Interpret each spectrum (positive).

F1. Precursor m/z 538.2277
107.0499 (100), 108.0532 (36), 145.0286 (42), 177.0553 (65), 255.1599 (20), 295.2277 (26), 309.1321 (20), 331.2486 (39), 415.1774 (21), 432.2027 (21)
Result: Small ions: 107.0499 C7H7O+. Retention 835 s.

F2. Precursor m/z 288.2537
81.0706 (51, C6H9+), 91.0552 (35, C7H7+), 93.0706 (58, C7H9+), 95.0865 (68, C7H11+), 105.0706 (35, C8H9+), 119.0859 (36, C9H11+), 173.0967 (35), 261.0760 (50), 271.1697 (49), 288.2543 (100, C16H34NO3+ (precursor))
Result: Tentative composition C16H34NO3+. Retention 835 s.

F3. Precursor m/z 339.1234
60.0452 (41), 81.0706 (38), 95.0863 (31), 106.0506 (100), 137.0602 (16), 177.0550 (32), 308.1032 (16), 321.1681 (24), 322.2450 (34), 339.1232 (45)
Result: Ion formula C20H19O5+; adduct and structure open. This ion alone may not settle the call. Retention 835 s.

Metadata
Source: Cyrtopodium glutiniferum
Acquired on: Q Exactive Plus
Preparation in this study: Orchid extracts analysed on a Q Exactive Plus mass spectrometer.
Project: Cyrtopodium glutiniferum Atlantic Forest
